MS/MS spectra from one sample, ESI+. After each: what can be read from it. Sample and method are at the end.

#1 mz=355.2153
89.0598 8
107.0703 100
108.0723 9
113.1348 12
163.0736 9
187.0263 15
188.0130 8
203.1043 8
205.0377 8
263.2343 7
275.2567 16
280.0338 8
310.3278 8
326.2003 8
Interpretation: [M+H]+ of C16H34O6S; probably 2-(2-dodecoxyethoxy)ethyl hydrogen sulfate, CCCCCCCCCCCCOCCOCCOS(=O)(=O)O or a near isomer. Likely class: Organic sulfuric acids and derivatives. This scan alone may not settle the call. Eluted at 363 s.
Peak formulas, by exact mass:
- 89.0598 C4H9O2+
- 107.0703 C4H11O3+
- 163.0736 C10H11O2+
- 187.0263 C4H11O6S+
- 275.2567 C16H35O3+
Possible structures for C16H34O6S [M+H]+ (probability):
- 2-(2-dodecoxyethoxy)ethyl hydrogen sulfate, CCCCCCCCCCCCOCCOCCOS(=O)(=O)O (0.71)
- none of these (0.29)

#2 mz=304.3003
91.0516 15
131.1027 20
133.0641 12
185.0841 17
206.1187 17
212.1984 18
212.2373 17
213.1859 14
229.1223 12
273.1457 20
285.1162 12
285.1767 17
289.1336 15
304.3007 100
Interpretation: Ion formula probably C21H38N+. Much of the strong signal is not assigned to this ion. Eluted at 344 s.

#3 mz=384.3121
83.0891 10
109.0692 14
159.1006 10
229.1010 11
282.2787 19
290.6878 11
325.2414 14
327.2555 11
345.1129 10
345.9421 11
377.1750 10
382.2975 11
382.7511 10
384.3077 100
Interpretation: Ion formula probably C22H42NO4+. This scan alone may not settle the call. Eluted at 333 s.

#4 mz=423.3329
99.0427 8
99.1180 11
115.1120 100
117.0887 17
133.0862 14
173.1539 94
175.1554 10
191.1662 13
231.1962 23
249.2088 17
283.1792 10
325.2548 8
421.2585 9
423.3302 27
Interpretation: Likely formula C22H46O7 ([M+H]+, ion C22H47O7+). Likely class: Organooxygen compounds. This scan alone may not settle the call. Eluted at 341 s.
Peak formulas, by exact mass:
- 99.0427 C5H7O2+
- 99.1180 C7H15+
- 115.1120 C7H15O+
- 133.0862 C6H13O3+
- 173.1539 C10H21O2+
- 191.1662 C10H23O3+
- 231.1962 C13H27O3+
- 249.2088 C13H29O4+
- 423.3302 C22H47O7+ precursor
Possible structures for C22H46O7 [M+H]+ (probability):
- CC(C)COC(C)COC(C)COC(C)COC(C)COC(C)COC(C)CO (0.21)
- CCCCOCC(C)OCC(C)OCC(C)OCC(C)OCC(C)OCC(C)O (0.21)
- CCCCOC(C)COC(C)COC(C)COC(C)COC(C)COC(C)CO (0.13)
- none of these (0.45)

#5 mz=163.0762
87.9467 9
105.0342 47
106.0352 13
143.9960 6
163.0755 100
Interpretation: Ion formula probably C10H11O2+. May be an in-source fragment. Eluted at 368 s.
Peak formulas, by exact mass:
- 105.0342 C7H5O+
- 163.0755 C10H11O2+ precursor

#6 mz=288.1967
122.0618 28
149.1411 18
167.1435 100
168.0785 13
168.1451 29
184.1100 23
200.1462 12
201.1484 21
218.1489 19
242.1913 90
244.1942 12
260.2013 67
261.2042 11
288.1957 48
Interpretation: Ion formula probably C18H26NO2+. Eluted at 325 s.
Peak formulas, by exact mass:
- 122.0618 C7H8NO+
- 167.1435 C11H19O+
- 184.1100 C13H14N+
- 242.1913 C17H24N+
- 260.2013 C17H26NO+
- 288.1957 C18H26NO2+ precursor

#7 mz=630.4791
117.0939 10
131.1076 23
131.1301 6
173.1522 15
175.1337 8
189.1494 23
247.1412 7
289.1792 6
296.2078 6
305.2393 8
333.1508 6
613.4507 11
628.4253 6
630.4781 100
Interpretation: Ion formula probably C31H68NO11+. This ion alone may not settle the call. Eluted at 343 s.
Peak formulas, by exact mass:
- 131.1076 C7H15O2+
- 173.1522 C10H21O2+
- 175.1337 C9H19O3+
- 189.1494 C10H21O3+
- 289.1792 C18H25O3+
- 296.2078 C13H30NO6+
- 613.4507 C31H65O11+
- 630.4781 C31H68NO11+ precursor

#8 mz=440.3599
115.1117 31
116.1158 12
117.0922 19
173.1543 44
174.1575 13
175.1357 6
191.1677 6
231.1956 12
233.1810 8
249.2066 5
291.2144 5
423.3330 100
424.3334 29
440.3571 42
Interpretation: Likely formula C22H46O7 ([M+NH4]+, ion C22H50NO7+). This scan alone may not settle the call. Eluted at 339 s.
Peak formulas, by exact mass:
- 115.1117 C7H15O+
- 117.0922 C6H13O2+
- 173.1543 C10H21O2+
- 231.1956 C13H27O3+
- 249.2066 C13H29O4+
- 423.3330 C22H47O7+
- 440.3571 C22H50NO7+ precursor
Possible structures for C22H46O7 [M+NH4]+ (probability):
- CCCCOCC(C)OCC(C)OCC(C)OCC(C)OCC(C)OCC(C)O (0.30)
- CCCCOC(C)COC(C)COC(C)COC(C)COC(C)COC(C)CO (0.13)
- CC(C)COC(C)COC(C)COC(C)COC(C)COC(C)COC(C)CO (0.06)
- none of these (0.51)

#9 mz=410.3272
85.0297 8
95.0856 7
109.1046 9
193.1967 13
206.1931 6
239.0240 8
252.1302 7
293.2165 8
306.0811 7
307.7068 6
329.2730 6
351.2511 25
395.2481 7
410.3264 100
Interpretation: Ion formula probably C24H44NO4+. This scan alone may not settle the call. Eluted at 347 s.

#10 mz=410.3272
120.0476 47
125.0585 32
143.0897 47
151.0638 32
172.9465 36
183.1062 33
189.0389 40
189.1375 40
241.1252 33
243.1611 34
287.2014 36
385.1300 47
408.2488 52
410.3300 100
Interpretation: Ion formula probably C24H44NO4+. This scan alone may not settle the call. Much of the strong signal is not assigned to this ion. Eluted at 352 s.

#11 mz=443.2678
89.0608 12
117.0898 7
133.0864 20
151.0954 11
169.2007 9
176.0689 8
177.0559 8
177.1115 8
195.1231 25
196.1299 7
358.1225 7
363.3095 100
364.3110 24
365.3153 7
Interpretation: [M+H]+ of C20H42O8S; probably CCCCCCCCCCCCOCCOCCOCCOCCOS(=O)(=O)O or a near isomer. This scan alone may not settle the call. Eluted at 371 s.
Peak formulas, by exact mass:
- 89.0608 C4H9O2+
- 117.0898 C6H13O2+
- 133.0864 C6H13O3+
- 151.0954 C6H15O4+
- 177.0559 C10H9O3+
- 177.1115 C8H17O4+
- 195.1231 C8H19O5+
- 363.3095 C20H43O5+
Possible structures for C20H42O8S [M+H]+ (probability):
- CCCCCCCCCCCCOCCOCCOCCOCCOS(=O)(=O)O (0.71)
- none of these (0.29)

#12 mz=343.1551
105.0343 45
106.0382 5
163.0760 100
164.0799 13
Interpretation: [M+H]+ of C20H22O5; best candidate, uncertain: Di(propylene glycol) dibenzoate, CC(COCC(C)OC(=O)c1ccccc1)OC(=O)c1ccccc1. Likely class: Benzene and substituted derivatives. Eluted at 367 s.
Peak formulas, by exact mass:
- 105.0343 C7H5O+
- 163.0760 C10H11O2+
Possible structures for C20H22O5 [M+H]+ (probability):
- Di(propylene glycol) dibenzoate, CC(COCC(C)OC(=O)c1ccccc1)OC(=O)c1ccccc1 (0.60)
- 2-(2-benzoyloxypropoxy)propyl benzoate, CC(COC(=O)c1ccccc1)OCC(C)OC(=O)c1ccccc1 (0.11)
- 3-(3-benzoyloxypropoxy)propyl benzoate, O=C(OCCCOCCCOC(=O)c1ccccc1)c1ccccc1 (0.10)
- 2-(1-benzoyloxypropan-2-yloxy)propyl benzoate, CC(COC(=O)c1ccccc1)OC(C)COC(=O)c1ccccc1 (0.09)
- none of these (0.10)

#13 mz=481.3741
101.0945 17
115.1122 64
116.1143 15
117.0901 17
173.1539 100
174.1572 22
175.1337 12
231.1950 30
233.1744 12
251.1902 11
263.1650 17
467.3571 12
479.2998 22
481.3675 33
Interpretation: Likely formula C25H52O8 ([M+H]+, ion C25H53O8+). Likely class: Organooxygen compounds. This scan alone may not settle the call. Eluted at 355 s.
Peak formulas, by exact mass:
- 101.0945 C6H13O+
- 115.1122 C7H15O+
- 117.0901 C6H13O2+
- 173.1539 C10H21O2+
- 175.1337 C9H19O3+
- 231.1950 C13H27O3+
- 233.1744 C12H25O4+
- 263.1650 C16H23O3+
- 467.3571 C24H51O8+
Possible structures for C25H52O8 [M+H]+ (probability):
- CCCCOCC(C)OCC(C)OCC(C)OCC(C)OCC(C)OCC(C)OCC(C)O (0.14)
- CC(C)COC(C)COC(C)COC(C)COC(C)COC(C)COC(C)COC(C)CO (0.13)
- CCCCOC(C)COC(C)COC(C)COC(C)COC(C)COC(C)COC(C)CO (0.05)
- CCC(C)OCC(C)OCC(C)OCC(C)OCC(C)OCC(C)OCC(C)OCC(C)O (0.04)
- none of these (0.64)

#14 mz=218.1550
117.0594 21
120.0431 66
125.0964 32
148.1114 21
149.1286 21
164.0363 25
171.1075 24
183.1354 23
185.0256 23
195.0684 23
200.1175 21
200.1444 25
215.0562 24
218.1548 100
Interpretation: Ion formula probably C14H20NO+. This scan alone may not settle the call. Eluted at 316 s.

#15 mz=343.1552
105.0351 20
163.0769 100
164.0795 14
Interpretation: [M+H]+ of C20H22O5; best candidate, uncertain: Di(propylene glycol) dibenzoate, CC(COCC(C)OC(=O)c1ccccc1)OC(=O)c1ccccc1. Likely class: Benzene and substituted derivatives. Eluted at 366 s.
Peak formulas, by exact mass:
- 105.0351 C7H5O+
- 163.0769 C10H11O2+
Possible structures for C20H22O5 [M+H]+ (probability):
- Di(propylene glycol) dibenzoate, CC(COCC(C)OC(=O)c1ccccc1)OC(=O)c1ccccc1 (0.61)
- 2-(2-benzoyloxypropoxy)propyl benzoate, CC(COC(=O)c1ccccc1)OCC(C)OC(=O)c1ccccc1 (0.11)
- 3-(3-benzoyloxypropoxy)propyl benzoate, O=C(OCCCOCCCOC(=O)c1ccccc1)c1ccccc1 (0.10)
- 2-(1-benzoyloxypropan-2-yloxy)propyl benzoate, CC(COC(=O)c1ccccc1)OC(C)COC(=O)c1ccccc1 (0.09)
- none of these (0.09)

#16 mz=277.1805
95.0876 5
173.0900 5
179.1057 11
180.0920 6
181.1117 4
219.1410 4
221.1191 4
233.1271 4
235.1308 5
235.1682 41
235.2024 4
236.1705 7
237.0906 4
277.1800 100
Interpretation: Ion formula probably C17H25O3+. Eluted at 364 s.
Peak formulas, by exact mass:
- 179.1057 C11H15O2+
- 221.1191 C13H17O3+
- 235.1308 C14H19O3+
- 235.1682 C15H23O2+
- 277.1800 C17H25O3+ precursor

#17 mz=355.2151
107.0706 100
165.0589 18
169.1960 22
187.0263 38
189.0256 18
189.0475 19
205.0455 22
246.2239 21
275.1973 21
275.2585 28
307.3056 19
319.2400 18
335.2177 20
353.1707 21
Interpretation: Ion formula probably C16H35O6S+. Much of the strong signal is not assigned to this ion. Eluted at 365 s.

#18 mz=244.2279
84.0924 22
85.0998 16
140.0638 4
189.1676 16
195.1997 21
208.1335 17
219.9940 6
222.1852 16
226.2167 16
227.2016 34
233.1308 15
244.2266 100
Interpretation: Ion formula probably C14H30NO2+. Eluted at 321 s.
Peak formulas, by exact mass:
- 85.0998 C6H13+
- 226.2167 C14H28NO+
- 227.2016 C14H27O2+
- 244.2266 C14H30NO2+ precursor
Possible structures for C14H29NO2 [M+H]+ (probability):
- N-lauroylethanolamine, CCCCCCCCCCCC(=O)NCCO (0.27)
- 1-amino-2-hydroxytetradecan-3-one, CCCCCCCCCCCC(=O)C(O)CN (0.04)
- none of these (0.69)

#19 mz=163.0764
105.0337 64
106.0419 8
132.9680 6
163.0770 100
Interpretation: Ion formula probably C10H11O2+. May be an in-source fragment. Eluted at 366 s.
Peak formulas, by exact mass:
- 105.0337 C7H5O+
- 163.0770 C10H11O2+ precursor

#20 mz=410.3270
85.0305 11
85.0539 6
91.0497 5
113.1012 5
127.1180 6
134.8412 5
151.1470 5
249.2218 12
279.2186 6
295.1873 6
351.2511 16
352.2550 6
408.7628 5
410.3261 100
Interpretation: Ion formula probably C24H44NO4+. Eluted at 349 s.

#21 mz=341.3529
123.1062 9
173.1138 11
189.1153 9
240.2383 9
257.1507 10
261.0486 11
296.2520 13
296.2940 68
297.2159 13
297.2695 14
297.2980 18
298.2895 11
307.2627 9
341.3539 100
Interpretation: Composition C21H45N2O+; not identified further. This scan alone may not settle the call. Eluted at 359 s.

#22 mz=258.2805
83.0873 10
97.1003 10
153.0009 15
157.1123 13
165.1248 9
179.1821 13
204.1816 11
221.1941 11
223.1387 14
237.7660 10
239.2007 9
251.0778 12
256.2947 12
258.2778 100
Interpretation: Ion formula probably C16H36NO+. This scan alone may not settle the call. Eluted at 338 s.

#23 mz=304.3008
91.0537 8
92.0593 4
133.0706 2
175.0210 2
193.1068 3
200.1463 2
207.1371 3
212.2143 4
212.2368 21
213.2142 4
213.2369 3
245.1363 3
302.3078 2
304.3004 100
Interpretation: Tentatively Benzododecinium, CCCCCCCCCCCC[N+](C)(C)Cc1ccccc1 or a related isomer (C21H38N, [M]+). Eluted at 340 s.

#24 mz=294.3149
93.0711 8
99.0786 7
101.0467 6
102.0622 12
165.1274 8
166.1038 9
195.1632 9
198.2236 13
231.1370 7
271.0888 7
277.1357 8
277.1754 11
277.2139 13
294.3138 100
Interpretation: Ion formula probably C20H40N+. This scan alone may not settle the call. Eluted at 332 s.

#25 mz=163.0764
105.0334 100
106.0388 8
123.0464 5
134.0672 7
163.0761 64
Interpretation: Ion formula probably C10H11O2+. May be an in-source fragment. Eluted at 363 s.
Peak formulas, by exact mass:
- 105.0334 C7H5O+
- 163.0761 C10H11O2+ precursor

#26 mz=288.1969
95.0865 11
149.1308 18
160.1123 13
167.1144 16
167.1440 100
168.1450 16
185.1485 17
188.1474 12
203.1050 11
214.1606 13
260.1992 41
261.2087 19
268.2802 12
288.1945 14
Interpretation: Ion formula probably C18H26NO2+. This scan alone may not settle the call. Eluted at 335 s.
Peak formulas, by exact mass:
- 95.0865 C7H11+
- 149.1308 C11H17+
- 160.1123 C11H14N+
- 167.1440 C11H19O+
- 203.1050 C13H15O2+
- 214.1606 C15H20N+
- 260.1992 C17H26NO+
- 288.1945 C18H26NO2+ precursor

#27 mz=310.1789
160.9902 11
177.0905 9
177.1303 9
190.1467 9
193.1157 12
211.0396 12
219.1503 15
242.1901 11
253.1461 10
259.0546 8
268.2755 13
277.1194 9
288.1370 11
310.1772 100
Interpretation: Composition C18H25NNaO2+; not identified further. This ion alone may not settle the call. Eluted at 325 s.

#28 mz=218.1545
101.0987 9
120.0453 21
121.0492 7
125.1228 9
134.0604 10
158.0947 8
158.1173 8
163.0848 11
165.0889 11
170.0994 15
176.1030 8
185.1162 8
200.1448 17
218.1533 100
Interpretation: Ion formula probably C14H20NO+. Eluted at 315 s.

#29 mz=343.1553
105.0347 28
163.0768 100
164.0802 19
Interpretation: [M+H]+ of C20H22O5; best candidate, uncertain: Di(propylene glycol) dibenzoate, CC(COCC(C)OC(=O)c1ccccc1)OC(=O)c1ccccc1. Eluted at 364 s.
Peak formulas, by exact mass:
- 105.0347 C7H5O+
- 163.0768 C10H11O2+
Possible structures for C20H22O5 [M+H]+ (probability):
- Di(propylene glycol) dibenzoate, CC(COCC(C)OC(=O)c1ccccc1)OC(=O)c1ccccc1 (0.61)
- 2-(2-benzoyloxypropoxy)propyl benzoate, CC(COC(=O)c1ccccc1)OCC(C)OC(=O)c1ccccc1 (0.11)
- 3-(3-benzoyloxypropoxy)propyl benzoate, O=C(OCCCOCCCOC(=O)c1ccccc1)c1ccccc1 (0.10)
- 2-(1-benzoyloxypropan-2-yloxy)propyl benzoate, CC(COC(=O)c1ccccc1)OC(C)COC(=O)c1ccccc1 (0.09)
- none of these (0.09)

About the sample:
Species: Homo sapiens
Mass spectrometer: maXis
Preparation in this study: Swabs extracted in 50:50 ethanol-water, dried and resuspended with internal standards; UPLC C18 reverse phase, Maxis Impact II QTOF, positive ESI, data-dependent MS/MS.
Sample: method: reverse phase C18, positive ESI, Maxis Impact II; material: skin swab, armpit; time: Week 10; clinical group: healthy
Study: Lululemon clothes study
Accession: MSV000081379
